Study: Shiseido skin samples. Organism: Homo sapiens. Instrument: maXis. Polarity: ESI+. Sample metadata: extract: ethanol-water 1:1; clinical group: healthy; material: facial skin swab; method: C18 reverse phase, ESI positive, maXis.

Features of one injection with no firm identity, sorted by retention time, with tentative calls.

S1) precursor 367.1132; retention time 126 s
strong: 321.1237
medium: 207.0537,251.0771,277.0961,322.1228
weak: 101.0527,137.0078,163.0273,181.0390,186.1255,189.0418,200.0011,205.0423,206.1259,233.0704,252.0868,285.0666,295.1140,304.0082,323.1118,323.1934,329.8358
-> No formula scored well. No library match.

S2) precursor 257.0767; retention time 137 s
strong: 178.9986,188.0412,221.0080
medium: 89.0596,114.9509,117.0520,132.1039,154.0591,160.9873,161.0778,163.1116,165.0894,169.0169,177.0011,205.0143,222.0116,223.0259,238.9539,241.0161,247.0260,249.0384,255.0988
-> Low-mass fragments fit 132.1039 C6H14NO2+, 89.0596 C4H9O2+. No formula scored well. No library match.

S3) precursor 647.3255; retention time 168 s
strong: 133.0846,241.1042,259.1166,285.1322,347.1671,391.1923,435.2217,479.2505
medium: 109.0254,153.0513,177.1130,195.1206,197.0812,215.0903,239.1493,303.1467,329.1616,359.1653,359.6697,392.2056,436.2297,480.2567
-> Ranked ion formulas (unconfirmed): C29H52NaO14+ (97% of fragment height). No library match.
